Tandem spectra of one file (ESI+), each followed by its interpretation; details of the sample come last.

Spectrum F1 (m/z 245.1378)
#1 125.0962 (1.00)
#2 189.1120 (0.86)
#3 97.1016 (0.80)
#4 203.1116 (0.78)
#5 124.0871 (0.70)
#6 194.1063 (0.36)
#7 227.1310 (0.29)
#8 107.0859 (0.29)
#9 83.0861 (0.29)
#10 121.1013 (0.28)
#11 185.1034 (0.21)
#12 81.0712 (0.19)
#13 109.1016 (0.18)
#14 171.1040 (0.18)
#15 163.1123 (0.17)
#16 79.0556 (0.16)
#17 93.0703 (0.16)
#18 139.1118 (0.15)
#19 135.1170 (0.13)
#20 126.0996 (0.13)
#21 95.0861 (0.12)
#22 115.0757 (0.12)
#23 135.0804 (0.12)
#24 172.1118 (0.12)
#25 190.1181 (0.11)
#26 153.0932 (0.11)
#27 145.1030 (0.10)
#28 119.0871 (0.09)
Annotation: Tentative formulas, best first: C12H21O5+ (56% of fragment height). Top candidate: [M+H]+ of C12H20O5. Mass differences fit C6H10O5 to 83.0861. Low-mass fragments fit 125.0962 C8H13O+, 121.1013 C9H13+, 107.0859 C8H11+, 97.1016 C7H13+, 83.0861 C6H11+. Retention 4.1 min.

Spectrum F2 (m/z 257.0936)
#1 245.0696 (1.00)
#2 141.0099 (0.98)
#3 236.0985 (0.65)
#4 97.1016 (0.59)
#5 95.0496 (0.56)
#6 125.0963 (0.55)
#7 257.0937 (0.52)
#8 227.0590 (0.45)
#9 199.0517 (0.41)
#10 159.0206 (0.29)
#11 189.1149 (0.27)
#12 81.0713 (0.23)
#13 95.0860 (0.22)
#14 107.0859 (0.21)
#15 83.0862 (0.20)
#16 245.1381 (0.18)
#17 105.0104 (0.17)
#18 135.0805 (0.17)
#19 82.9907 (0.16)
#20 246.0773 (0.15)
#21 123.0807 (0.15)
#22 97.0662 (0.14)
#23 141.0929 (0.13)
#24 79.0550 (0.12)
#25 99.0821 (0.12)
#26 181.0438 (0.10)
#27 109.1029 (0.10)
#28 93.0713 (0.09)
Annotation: Low-mass fragments fit 125.0963 C8H13O+, 107.0859 C8H11+, 97.1016 C7H13+, 95.0860 C7H11+, 95.0496 C6H7O+. Retention 4.0 min.

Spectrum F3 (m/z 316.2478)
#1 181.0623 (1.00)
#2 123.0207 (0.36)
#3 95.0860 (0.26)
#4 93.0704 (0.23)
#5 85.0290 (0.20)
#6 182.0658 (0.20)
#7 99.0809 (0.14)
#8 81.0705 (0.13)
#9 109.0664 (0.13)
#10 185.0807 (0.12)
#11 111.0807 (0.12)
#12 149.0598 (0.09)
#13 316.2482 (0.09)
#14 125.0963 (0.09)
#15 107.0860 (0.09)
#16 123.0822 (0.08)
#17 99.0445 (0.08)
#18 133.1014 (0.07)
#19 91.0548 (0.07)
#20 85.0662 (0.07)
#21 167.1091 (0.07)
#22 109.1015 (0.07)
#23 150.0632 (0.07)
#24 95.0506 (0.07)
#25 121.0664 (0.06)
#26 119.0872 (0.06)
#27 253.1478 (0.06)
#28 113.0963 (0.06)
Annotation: Ion formula C17H34NO4+; adduct and structure open. A better scan would help confirm this. Some main peaks are unassigned, so the spectrum may be mixed. Retention 4.0 min.

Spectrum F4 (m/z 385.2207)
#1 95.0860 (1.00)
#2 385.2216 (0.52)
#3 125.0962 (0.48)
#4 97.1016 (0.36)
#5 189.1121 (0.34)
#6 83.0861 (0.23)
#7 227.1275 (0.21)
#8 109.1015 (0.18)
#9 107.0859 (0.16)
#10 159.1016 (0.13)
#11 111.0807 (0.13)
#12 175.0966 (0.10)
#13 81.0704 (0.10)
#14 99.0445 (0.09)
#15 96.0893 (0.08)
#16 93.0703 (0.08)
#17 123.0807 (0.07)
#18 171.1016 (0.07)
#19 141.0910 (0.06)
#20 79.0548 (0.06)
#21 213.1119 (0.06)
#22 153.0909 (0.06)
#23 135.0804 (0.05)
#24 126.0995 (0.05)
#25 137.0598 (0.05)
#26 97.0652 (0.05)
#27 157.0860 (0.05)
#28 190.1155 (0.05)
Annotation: Tentative composition C20H33O7+. This ion alone may not settle the call. Retention 4.0 min.

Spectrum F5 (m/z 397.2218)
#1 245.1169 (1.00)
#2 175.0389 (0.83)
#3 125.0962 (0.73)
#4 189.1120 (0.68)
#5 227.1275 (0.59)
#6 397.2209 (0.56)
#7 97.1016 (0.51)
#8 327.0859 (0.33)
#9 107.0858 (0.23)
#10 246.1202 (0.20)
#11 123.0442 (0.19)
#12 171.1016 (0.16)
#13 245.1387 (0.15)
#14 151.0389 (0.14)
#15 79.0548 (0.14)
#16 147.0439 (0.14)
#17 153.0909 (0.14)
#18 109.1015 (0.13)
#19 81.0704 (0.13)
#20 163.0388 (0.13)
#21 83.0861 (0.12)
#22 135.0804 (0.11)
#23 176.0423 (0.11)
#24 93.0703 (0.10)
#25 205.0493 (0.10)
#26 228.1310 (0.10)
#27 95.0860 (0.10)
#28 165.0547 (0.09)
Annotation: Tentative composition C21H33O7+. This ion alone may not settle the call. Retention 4.0 min.

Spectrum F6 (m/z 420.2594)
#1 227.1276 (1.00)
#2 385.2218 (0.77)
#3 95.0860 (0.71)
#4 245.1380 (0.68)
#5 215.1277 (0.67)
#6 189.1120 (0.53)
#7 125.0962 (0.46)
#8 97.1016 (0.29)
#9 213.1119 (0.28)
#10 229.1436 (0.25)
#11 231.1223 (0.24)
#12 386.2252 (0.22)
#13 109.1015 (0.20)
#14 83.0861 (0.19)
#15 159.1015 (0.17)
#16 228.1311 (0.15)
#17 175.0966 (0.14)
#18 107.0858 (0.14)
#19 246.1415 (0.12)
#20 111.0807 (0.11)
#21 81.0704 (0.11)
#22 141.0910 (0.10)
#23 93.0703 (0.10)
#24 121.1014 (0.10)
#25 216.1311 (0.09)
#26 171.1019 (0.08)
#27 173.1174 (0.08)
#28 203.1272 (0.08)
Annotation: Tentative composition C20H38NO8+. Retention 4.1 min.

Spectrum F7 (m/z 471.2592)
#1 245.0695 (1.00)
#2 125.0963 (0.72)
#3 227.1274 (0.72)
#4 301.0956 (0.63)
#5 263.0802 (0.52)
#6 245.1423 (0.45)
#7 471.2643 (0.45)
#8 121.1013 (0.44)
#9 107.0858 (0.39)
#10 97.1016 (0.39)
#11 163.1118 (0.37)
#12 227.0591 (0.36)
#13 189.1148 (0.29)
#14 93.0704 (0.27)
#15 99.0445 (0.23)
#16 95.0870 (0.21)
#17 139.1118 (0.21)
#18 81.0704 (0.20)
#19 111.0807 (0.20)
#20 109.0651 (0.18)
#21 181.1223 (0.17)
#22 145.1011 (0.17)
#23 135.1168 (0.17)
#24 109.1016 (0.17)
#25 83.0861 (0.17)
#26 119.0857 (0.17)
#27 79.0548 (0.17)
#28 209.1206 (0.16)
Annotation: C24H39O9+; most likely C24H38O9 as [M+H]+. No structure assigned. Retention 4.0 min.

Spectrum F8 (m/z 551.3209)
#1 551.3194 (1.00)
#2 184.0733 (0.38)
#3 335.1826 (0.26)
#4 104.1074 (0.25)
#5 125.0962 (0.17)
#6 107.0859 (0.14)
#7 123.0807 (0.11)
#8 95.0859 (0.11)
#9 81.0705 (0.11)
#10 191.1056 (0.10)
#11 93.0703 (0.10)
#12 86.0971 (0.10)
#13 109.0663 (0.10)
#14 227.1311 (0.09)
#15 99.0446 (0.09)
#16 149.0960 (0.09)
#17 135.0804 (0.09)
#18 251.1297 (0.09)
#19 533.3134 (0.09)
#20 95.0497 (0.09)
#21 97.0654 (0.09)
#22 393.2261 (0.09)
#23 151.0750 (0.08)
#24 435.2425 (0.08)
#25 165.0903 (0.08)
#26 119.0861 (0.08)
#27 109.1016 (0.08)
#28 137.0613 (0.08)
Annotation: Low-mass fragments fit 125.0962 C8H13O+, 123.0807 C8H11O+, 107.0859 C8H11+, 104.1074 C5H14NO+, 95.0859 C7H11+. Retention 4.0 min.

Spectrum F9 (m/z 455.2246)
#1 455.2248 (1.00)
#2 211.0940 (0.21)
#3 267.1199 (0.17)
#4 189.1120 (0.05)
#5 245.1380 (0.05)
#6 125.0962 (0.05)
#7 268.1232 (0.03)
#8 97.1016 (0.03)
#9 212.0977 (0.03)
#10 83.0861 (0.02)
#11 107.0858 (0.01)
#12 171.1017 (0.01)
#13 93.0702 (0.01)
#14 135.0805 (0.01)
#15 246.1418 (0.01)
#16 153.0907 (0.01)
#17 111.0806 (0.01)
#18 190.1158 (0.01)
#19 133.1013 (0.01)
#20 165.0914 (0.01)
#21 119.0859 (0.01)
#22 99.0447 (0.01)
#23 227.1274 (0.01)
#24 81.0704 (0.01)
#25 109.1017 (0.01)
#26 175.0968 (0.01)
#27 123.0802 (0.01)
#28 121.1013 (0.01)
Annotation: Tentative composition C21H36NaO9+. Retention 4.0 min.

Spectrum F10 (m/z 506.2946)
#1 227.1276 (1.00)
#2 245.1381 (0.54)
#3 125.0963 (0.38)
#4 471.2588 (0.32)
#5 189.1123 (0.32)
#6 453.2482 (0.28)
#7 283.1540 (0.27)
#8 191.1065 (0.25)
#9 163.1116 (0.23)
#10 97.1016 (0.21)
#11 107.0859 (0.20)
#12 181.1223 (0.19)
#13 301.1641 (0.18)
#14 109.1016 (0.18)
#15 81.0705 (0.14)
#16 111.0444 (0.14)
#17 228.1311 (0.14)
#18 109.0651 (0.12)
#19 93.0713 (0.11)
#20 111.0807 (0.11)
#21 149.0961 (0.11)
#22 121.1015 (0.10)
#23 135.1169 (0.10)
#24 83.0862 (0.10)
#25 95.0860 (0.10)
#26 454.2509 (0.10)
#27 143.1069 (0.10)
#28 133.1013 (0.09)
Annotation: Tentative composition C24H44NO10+. Retention 4.1 min.

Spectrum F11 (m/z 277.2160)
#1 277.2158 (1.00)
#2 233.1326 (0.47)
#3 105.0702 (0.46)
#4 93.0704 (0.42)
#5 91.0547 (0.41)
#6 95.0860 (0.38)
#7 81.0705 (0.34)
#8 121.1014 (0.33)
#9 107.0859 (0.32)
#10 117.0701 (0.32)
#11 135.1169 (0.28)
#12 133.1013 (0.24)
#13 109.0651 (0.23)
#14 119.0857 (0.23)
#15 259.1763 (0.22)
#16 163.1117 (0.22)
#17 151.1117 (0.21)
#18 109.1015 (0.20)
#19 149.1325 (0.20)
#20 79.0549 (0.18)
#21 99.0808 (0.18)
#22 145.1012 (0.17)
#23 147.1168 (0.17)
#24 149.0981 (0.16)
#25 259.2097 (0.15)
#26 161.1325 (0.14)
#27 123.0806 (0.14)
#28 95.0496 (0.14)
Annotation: Low-mass fragments fit 105.0702 C8H9+, 95.0860 C7H11+, 93.0704 C7H9+, 91.0547 C7H7+, 81.0705 C6H9+. Retention 4.1 min.

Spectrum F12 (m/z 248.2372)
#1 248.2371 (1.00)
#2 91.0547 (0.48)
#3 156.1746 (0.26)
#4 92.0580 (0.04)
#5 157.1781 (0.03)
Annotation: [M]+ of C17H30N; best candidate, uncertain: Benzyl-dimethyl-octylammonium, CCCCCCCC[N+](C)(C)Cc1ccccc1. Class: Benzene and substituted derivatives. Retention 4.2 min.
Candidates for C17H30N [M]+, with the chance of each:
Benzyl-dimethyl-octylammonium, CCCCCCCC[N+](C)(C)Cc1ccccc1, p=64%
not listed, p=36%

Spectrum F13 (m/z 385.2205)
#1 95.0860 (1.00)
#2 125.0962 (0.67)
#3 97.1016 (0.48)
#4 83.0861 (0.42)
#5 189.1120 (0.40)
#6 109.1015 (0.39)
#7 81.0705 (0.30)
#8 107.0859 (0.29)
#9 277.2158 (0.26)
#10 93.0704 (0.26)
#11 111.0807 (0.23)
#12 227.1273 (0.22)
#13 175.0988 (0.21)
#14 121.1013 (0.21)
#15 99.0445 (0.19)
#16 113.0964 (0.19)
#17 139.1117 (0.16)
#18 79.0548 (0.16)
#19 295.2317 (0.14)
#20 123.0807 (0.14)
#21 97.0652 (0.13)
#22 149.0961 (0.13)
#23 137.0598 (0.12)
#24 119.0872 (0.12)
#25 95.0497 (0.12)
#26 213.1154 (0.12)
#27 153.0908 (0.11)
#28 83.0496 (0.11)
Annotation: Tentative formulas, best first: C20H33O7+ (92% of fragment height). Low-mass fragments fit 125.0962 C8H13O+, 109.1015 C8H13+, 97.1016 C7H13+, 95.0860 C7H11+, 83.0861 C6H11+. Retention 4.1 min.

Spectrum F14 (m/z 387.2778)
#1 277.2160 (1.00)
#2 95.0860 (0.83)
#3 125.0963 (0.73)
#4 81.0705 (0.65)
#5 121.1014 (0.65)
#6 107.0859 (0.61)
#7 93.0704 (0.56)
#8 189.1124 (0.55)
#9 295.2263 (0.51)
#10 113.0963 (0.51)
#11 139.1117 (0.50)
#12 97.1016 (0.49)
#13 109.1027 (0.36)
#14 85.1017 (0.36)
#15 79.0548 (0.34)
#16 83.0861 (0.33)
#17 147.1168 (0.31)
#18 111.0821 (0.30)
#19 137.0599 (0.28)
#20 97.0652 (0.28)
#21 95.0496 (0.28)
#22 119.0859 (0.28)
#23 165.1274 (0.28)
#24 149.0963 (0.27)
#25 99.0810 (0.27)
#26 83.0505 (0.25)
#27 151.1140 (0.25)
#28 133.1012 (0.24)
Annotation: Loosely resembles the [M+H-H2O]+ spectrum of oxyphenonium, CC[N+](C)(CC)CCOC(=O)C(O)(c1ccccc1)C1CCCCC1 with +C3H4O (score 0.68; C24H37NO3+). Low-mass fragments fit 125.0963 C8H13O+, 121.1014 C9H13+, 107.0859 C8H11+, 95.0860 C7H11+, 81.0705 C6H9+. Retention 4.2 min.

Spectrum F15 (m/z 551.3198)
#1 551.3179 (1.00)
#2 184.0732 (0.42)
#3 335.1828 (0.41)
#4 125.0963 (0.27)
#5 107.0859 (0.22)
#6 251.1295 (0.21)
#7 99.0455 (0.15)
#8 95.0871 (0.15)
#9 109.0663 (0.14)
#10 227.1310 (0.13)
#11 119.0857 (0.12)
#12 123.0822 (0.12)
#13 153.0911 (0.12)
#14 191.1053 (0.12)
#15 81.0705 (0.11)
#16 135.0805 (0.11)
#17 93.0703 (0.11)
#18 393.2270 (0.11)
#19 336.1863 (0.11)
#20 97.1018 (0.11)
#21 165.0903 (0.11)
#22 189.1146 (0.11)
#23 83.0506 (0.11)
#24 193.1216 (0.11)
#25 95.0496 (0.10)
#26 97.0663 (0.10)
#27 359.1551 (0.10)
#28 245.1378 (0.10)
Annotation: Low-mass fragments fit 125.0963 C8H13O+, 119.0857 C9H11+, 107.0859 C8H11+, 93.0703 C7H9+, 81.0705 C6H9+. Retention 4.1 min.

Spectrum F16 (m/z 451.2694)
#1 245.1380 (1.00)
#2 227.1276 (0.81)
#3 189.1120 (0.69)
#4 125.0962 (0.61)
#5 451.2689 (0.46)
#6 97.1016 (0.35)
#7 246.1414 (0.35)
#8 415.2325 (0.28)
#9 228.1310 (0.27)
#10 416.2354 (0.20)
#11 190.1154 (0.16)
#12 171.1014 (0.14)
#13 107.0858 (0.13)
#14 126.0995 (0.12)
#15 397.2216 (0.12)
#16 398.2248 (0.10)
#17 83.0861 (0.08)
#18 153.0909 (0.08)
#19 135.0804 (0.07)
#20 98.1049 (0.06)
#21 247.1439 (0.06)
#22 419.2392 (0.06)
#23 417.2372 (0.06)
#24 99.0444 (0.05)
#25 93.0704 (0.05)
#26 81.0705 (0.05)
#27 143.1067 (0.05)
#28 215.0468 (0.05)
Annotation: Tentative composition C25H39O7+. A better scan would help confirm this. Retention 4.0 min.

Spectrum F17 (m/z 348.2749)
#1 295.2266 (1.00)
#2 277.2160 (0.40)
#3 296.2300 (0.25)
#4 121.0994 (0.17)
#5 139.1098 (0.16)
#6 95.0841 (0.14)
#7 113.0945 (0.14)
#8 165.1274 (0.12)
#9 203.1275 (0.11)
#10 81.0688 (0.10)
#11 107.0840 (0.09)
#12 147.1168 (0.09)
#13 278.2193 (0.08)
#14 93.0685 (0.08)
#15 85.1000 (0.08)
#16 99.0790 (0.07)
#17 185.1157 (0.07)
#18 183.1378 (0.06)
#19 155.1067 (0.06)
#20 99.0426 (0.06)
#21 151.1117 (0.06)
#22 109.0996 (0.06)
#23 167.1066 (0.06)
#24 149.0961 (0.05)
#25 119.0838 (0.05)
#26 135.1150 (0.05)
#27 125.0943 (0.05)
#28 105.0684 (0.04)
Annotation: Tentative composition C18H38NO5+. Retention 4.1 min.

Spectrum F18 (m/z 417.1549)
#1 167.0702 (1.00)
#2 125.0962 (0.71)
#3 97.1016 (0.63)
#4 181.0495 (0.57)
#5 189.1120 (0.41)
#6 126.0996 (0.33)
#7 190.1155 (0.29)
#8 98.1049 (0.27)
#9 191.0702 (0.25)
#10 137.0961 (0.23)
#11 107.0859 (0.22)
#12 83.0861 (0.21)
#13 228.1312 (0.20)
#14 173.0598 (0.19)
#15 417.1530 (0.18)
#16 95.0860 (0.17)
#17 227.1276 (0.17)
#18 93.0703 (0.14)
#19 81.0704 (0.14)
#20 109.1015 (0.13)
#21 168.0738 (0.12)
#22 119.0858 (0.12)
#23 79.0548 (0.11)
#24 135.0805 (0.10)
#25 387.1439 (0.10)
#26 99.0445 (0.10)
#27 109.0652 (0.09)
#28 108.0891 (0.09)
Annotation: C22H25O8+; most likely C22H24O8 as [M+H]+. No structure assigned. Retention 4.0 min.

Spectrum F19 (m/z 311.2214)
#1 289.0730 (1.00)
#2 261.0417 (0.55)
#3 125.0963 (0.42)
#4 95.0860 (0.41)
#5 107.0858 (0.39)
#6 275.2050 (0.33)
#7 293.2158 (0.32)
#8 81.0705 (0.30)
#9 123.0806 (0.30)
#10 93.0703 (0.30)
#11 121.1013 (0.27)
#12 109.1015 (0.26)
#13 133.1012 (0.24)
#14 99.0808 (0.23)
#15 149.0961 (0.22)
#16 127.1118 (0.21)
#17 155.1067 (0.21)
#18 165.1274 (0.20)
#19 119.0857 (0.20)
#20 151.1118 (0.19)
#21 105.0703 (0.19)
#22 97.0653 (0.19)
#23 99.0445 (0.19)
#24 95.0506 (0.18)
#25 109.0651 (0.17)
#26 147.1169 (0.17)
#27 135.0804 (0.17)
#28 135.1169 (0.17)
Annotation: Ion formula C18H31O4+; adduct and structure open. Retention 4.0 min.

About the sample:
Listed for the study as a whole: Homo sapiens, environmental samples
Instrument: Orbitrap (Q-Exactive)
Preparation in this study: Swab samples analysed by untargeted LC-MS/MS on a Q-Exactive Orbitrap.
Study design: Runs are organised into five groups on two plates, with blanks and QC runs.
Material: swab
